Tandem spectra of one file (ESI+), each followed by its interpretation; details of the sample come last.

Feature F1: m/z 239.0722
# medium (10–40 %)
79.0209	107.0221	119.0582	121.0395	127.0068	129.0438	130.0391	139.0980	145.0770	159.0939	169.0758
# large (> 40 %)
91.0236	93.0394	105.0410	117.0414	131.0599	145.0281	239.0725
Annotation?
No confident formula. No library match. Elutes at 2.8 min.

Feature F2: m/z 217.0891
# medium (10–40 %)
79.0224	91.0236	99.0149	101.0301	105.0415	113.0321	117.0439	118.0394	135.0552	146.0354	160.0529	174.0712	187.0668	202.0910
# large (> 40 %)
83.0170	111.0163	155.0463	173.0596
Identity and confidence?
No confident formula. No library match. Elutes at 2.9 min.

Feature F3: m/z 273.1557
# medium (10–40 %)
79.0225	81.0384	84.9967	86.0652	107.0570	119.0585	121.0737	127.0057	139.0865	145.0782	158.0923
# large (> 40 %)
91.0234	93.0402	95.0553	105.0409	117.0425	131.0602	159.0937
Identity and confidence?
By mass alone: 158.0923 C6H12N3O2+. No confident formula. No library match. Elutes at 3.0 min.

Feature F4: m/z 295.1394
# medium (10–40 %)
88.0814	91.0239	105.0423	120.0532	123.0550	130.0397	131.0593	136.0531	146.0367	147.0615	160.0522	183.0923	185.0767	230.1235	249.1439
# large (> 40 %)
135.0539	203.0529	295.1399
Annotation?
By mass alone: 130.0397 C7H4N3+. No confident formula. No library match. Elutes at 3.0 min.

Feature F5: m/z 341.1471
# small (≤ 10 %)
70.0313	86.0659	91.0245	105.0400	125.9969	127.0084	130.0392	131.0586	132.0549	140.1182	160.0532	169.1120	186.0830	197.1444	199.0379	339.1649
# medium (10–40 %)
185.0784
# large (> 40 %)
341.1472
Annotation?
By mass alone: 140.1182 C7H14N3+, 132.0549 C7H6N3+, 130.0392 C7H4N3+. No confident formula. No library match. Elutes at 3.0 min.

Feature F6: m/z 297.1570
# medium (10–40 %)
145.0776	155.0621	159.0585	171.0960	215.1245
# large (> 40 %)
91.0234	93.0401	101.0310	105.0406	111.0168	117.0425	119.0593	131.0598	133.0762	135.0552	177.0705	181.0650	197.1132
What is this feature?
By mass alone: 133.0762 C8H9N2+, 131.0598 C8H7N2+. No confident formula. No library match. Elutes at 3.0 min.

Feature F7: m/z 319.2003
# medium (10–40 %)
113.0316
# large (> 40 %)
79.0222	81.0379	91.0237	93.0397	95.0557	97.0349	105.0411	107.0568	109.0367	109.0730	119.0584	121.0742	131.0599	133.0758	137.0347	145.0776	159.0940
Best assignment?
By mass alone: 133.0758 C8H9N2+, 131.0599 C8H7N2+. No confident formula. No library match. Elutes at 3.1 min.

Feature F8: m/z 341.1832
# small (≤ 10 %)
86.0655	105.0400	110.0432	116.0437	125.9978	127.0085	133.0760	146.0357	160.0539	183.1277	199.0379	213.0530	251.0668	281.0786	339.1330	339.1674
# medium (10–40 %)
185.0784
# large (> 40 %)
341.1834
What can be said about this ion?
By mass alone: 133.0760 C8H9N2+. No confident formula. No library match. Elutes at 3.1 min.

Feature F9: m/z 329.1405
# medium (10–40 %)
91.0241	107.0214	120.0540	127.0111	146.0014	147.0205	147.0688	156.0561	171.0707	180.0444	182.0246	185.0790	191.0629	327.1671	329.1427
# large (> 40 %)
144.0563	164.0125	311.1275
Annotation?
No confident formula. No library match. Elutes at 3.1 min.

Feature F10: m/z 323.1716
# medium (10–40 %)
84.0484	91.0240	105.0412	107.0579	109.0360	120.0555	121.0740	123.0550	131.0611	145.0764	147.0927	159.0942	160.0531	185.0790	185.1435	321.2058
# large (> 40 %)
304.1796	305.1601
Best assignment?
Mass differences fit H2O to 305.1601. By mass alone: 145.0764 C9H9N2+, 120.0555 C6H6N3+. No confident formula. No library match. Elutes at 3.1 min.

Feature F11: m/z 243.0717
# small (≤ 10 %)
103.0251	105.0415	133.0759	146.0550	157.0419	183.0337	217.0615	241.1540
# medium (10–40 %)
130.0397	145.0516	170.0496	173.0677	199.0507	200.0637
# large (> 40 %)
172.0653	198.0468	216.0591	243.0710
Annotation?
Mass differences fit HCN to 216.0591. No confident formula. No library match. Elutes at 3.1 min.

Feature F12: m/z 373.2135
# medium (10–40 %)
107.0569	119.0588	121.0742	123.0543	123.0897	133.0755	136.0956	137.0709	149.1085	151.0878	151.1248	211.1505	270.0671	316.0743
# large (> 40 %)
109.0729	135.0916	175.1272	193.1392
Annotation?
By mass alone: 135.0916 C8H11N2+, 133.0755 C8H9N2+. No confident formula. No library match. Elutes at 3.1 min.

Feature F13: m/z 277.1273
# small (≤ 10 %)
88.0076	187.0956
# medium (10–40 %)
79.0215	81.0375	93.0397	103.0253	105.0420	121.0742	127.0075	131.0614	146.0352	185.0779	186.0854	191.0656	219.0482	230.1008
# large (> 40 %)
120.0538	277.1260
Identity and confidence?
No confident formula. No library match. Elutes at 3.1 min.

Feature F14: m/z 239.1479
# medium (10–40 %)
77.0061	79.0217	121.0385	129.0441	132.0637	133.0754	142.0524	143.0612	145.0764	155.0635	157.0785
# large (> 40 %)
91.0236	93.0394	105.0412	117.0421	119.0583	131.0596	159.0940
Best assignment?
By mass alone: 133.0754 C8H9N2+. No confident formula. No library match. Elutes at 3.1 min.

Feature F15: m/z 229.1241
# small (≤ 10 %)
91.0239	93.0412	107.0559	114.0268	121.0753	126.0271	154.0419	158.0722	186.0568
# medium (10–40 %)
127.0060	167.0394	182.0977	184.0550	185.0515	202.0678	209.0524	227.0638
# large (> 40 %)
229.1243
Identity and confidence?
No confident formula. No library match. Elutes at 3.1 min.

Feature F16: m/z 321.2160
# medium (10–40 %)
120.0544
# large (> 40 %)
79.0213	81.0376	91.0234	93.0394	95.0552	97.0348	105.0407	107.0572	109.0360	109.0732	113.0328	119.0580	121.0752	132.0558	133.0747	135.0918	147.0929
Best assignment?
By mass alone: 135.0918 C8H11N2+, 121.0752 C7H9N2+. No confident formula. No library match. Elutes at 3.2 min.

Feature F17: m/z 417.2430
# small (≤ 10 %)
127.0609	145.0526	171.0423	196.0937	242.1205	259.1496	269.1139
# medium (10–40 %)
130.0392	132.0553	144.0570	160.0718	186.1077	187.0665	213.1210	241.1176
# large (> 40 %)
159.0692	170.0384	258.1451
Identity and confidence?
By mass alone: 132.0553 C7H6N3+, 130.0392 C7H4N3+. No confident formula. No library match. Elutes at 3.2 min.

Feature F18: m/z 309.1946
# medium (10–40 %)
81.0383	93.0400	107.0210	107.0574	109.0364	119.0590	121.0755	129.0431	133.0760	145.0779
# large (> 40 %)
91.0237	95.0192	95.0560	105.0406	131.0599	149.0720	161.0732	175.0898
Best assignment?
By mass alone: 133.0760 C8H9N2+, 131.0599 C8H7N2+, 121.0755 C7H9N2+. No confident formula. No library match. Elutes at 3.3 min.

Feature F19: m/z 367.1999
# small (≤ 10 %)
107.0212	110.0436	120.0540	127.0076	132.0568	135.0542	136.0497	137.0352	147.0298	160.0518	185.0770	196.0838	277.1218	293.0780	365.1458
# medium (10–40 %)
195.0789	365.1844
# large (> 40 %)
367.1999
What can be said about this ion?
Best ion formula, uncertain: C20H28N2NaO3+. A better scan would help confirm this. Elutes at 3.3 min.

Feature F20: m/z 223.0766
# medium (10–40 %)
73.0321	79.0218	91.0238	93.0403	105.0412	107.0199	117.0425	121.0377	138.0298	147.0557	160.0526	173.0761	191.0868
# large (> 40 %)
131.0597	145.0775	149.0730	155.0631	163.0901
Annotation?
No confident formula. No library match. Elutes at 3.3 min.

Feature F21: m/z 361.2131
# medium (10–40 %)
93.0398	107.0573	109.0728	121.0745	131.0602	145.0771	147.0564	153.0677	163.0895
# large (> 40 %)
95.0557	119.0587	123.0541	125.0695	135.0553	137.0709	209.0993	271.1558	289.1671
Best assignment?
By mass alone: 131.0602 C8H7N2+. No confident formula. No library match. Elutes at 3.3 min.

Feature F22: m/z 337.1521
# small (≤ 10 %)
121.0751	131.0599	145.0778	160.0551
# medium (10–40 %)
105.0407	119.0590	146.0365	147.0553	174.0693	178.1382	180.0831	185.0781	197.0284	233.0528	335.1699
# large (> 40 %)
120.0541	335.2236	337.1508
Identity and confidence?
By mass alone: 131.0599 C8H7N2+. No confident formula. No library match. Elutes at 3.3 min.

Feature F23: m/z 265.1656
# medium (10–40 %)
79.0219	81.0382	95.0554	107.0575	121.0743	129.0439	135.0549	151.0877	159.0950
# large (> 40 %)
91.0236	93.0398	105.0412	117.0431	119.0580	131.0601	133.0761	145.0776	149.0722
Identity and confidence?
By mass alone: 133.0761 C8H9N2+, 131.0601 C8H7N2+, 129.0439 C8H5N2+. No confident formula. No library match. Elutes at 3.3 min.

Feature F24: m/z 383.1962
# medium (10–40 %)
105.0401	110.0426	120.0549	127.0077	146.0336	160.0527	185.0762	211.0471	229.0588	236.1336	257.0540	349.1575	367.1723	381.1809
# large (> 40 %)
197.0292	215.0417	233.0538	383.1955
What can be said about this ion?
Best ion formula, uncertain: C22H27N2O4+. A better scan would help confirm this. Elutes at 3.4 min.

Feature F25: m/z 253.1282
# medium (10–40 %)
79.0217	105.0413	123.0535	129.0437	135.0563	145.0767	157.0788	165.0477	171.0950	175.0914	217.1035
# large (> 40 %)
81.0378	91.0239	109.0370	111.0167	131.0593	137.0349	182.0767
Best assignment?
No confident formula. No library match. Elutes at 3.4 min.

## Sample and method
Sample origin: Amanita porphyria
MS platform: impact HD
Sample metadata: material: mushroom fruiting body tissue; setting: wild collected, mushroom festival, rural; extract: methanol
Data set: Mount Pisgah Mushrooms 2019 Samples
Tags: Mushrooms, Mount Pisgah
